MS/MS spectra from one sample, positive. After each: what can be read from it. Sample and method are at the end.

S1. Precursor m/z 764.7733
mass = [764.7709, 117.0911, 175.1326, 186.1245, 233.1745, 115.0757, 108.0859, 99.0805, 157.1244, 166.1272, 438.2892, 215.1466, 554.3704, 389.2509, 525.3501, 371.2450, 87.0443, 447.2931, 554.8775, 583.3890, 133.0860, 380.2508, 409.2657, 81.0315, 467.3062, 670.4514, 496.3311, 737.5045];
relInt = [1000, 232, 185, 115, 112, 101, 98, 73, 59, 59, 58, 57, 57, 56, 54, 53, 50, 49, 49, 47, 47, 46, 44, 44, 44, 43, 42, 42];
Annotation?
Fragments with one fitting formula: 115.0757 C6H11O2+, 87.0443 C4H7O2+. tR 7.5 min.

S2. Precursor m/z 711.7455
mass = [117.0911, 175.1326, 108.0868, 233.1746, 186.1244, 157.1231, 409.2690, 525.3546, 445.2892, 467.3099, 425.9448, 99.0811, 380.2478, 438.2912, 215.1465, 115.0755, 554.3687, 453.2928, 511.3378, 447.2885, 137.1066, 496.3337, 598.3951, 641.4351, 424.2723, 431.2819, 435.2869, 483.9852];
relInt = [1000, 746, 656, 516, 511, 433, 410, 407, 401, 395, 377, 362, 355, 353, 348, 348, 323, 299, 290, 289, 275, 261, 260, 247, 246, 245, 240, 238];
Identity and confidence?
Fragments with one fitting formula: 99.0811 C6H11O+. tR 7.5 min.

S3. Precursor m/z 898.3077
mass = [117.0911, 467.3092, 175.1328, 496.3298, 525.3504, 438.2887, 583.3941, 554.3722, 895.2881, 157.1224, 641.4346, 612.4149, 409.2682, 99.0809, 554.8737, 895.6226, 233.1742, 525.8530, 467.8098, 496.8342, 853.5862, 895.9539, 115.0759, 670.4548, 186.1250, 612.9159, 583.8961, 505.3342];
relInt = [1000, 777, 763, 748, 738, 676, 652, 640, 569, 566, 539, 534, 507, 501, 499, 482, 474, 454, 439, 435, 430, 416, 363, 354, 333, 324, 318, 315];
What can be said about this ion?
Fragments with one fitting formula: 115.0759 C6H11O2+, 99.0809 C6H11O+. tR 7.6 min.

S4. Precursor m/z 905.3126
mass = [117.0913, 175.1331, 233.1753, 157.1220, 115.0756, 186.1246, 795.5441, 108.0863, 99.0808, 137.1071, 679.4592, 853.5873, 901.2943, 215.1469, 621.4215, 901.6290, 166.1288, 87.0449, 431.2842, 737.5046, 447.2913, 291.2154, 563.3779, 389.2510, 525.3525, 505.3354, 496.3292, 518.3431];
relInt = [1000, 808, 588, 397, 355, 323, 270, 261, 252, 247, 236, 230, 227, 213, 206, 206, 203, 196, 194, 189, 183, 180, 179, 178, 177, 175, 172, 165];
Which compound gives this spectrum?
Fragments with one fitting formula: 137.1071 C8H13N2+, 99.0808 C6H11O+, 87.0449 C4H7O2+. tR 7.6 min.

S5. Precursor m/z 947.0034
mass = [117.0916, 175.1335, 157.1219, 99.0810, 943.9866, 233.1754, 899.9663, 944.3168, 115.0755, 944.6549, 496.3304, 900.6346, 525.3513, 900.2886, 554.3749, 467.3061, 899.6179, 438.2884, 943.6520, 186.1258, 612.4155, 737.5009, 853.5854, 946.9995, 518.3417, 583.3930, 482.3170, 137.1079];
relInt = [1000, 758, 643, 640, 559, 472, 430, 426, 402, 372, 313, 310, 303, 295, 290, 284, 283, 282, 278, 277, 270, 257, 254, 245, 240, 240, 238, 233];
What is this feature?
Fragments with one fitting formula: 137.1079 C8H13N2+, 117.0916 C6H13O2+, 99.0810 C6H11O+. tR 7.6 min.

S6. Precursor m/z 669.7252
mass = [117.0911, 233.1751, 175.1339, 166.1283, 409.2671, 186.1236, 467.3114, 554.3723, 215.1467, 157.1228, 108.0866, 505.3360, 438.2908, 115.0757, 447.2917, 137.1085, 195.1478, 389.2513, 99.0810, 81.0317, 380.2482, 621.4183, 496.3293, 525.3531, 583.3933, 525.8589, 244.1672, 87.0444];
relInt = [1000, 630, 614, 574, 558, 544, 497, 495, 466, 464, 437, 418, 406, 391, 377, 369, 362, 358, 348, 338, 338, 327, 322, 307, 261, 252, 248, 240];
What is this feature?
Fragments with one fitting formula: 137.1085 C8H13N2+, 99.0810 C6H11O+, 87.0444 C4H7O2+. tR 7.6 min.

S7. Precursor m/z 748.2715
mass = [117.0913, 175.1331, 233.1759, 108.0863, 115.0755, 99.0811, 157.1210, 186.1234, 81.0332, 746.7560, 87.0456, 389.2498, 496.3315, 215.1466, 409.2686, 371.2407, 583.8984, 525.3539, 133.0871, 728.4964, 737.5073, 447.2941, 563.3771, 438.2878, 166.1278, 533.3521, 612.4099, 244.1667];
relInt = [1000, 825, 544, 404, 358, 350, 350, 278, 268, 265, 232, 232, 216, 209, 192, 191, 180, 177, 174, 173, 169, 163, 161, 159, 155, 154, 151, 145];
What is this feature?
Fragments with one fitting formula: 133.0871 C6H13O3+, 99.0811 C6H11O+. Possible markers: 133.0871 (polyethylene glycol unit). tR 7.6 min.

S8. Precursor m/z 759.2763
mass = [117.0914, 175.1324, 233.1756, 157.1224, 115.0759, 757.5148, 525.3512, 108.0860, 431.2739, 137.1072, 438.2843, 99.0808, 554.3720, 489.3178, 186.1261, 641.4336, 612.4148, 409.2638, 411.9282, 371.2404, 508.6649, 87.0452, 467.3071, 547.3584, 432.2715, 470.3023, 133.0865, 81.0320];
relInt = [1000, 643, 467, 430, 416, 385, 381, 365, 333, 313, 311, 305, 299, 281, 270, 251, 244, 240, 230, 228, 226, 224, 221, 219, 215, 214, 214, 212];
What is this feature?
Fragments with one fitting formula: 137.1072 C8H13N2+, 133.0865 C6H13O3+, 117.0914 C6H13O2+, 115.0759 C6H11O2+, 99.0808 C6H11O+, 87.0452 C4H7O2+. Possible markers: 133.0865 (polyethylene glycol unit). tR 7.7 min.

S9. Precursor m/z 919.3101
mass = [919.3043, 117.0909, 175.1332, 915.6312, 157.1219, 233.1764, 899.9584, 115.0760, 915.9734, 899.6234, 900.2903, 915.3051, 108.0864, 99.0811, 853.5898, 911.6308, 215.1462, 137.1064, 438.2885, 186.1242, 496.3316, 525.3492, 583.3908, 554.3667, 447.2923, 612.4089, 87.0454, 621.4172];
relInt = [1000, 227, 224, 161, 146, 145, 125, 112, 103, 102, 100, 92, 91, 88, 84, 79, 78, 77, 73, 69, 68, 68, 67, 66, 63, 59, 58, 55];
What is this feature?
Fragments with one fitting formula: 115.0760 C6H11O2+, 99.0811 C6H11O+. tR 7.7 min.

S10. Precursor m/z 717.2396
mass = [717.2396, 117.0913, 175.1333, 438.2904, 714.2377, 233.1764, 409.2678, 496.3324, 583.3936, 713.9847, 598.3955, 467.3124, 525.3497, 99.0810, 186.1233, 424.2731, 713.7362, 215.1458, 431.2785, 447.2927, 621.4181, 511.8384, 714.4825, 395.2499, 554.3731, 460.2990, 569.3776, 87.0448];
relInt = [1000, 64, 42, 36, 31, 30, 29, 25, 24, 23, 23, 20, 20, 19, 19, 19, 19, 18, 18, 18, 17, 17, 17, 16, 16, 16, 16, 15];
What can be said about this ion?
Fragments with one fitting formula: 99.0810 C6H11O+, 87.0448 C4H7O2+. tR 7.8 min.

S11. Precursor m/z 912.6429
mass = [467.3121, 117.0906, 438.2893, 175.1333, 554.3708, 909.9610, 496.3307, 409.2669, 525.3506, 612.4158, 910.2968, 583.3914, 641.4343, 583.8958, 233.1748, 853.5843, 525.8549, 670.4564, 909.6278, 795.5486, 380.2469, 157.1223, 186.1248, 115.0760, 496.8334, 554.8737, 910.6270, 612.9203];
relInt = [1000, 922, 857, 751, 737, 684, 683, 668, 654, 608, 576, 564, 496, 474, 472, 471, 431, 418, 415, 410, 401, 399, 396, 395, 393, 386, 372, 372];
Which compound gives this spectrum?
Fragments with one fitting formula: 115.0760 C6H11O2+. tR 7.9 min.

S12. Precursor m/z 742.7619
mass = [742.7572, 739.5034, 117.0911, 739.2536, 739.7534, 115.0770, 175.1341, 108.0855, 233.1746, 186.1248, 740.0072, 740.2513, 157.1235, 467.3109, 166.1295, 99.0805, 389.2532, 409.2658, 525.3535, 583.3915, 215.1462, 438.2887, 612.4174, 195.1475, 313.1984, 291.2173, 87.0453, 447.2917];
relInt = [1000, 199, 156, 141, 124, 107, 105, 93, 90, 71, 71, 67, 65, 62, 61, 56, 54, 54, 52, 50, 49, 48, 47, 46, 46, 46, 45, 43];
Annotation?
Unknown. tR 7.9 min.

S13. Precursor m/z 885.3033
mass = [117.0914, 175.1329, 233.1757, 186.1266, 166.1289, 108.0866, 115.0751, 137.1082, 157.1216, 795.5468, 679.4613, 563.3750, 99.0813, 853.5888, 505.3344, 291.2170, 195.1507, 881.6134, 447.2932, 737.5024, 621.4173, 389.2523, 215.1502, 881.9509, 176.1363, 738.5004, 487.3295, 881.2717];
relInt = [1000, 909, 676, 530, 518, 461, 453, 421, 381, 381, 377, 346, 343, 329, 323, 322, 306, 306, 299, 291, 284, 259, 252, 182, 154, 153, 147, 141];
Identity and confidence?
Fragments with one fitting formula: 137.1082 C8H13N2+, 117.0914 C6H13O2+, 99.0813 C6H11O+. tR 8.0 min.

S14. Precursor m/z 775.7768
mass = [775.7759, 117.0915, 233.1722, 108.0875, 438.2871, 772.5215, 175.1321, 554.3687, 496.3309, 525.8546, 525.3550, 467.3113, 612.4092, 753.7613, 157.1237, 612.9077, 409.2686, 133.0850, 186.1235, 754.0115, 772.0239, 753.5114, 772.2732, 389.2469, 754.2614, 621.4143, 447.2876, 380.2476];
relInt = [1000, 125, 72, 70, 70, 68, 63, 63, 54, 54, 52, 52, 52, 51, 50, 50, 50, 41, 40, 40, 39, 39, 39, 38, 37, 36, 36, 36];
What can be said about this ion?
Fragments with one fitting formula: 117.0915 C6H13O2+. tR 8.0 min.

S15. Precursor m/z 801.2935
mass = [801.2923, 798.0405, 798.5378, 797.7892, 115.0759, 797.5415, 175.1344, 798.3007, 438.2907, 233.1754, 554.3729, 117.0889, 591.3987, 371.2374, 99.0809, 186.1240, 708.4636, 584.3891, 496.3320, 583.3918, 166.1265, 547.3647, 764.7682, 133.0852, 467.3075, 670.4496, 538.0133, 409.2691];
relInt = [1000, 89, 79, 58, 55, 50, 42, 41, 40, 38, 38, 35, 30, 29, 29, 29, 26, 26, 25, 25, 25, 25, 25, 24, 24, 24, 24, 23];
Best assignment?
Fragments with one fitting formula: 115.0759 C6H11O2+, 99.0809 C6H11O+. tR 8.1 min.

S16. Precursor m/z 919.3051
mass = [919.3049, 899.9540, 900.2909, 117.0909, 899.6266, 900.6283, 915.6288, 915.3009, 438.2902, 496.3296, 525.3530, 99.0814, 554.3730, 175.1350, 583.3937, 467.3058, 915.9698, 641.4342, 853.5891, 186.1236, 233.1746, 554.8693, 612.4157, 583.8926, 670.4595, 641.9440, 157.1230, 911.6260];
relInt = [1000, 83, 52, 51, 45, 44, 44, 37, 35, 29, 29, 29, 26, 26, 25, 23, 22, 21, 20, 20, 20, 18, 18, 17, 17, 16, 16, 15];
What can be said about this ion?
Fragments with one fitting formula: 99.0814 C6H11O+. tR 8.3 min.

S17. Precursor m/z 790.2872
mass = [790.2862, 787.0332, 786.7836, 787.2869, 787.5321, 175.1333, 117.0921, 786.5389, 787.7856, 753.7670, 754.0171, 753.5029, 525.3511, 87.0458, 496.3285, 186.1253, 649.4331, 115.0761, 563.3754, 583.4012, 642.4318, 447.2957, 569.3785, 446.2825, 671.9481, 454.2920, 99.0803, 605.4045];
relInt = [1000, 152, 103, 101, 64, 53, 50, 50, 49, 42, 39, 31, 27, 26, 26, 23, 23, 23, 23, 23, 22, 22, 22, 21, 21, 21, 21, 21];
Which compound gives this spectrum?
Fragments with one fitting formula: 117.0921 C6H13O2+, 115.0761 C6H11O2+. tR 8.4 min.

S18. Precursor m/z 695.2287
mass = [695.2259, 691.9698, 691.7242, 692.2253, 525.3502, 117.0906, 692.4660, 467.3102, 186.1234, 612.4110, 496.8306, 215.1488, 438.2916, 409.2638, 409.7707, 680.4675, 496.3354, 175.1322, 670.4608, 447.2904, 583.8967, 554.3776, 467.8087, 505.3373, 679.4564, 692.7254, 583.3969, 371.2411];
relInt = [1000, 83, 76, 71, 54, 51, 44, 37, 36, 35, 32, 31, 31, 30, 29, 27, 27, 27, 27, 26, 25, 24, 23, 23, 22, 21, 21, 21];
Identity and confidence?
Unknown. tR 8.5 min.

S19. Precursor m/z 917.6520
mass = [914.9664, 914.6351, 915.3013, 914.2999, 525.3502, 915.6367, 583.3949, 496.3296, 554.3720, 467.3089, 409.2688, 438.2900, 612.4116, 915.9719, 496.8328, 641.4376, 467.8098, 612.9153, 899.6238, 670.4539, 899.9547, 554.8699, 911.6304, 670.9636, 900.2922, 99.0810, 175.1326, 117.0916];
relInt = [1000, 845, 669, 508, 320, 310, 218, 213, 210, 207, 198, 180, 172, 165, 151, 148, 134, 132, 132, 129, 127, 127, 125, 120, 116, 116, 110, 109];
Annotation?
Fragments with one fitting formula: 117.0916 C6H13O2+, 99.0810 C6H11O+. tR 8.8 min.

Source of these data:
Instrument: impact HD
Sample: run type: blank
Data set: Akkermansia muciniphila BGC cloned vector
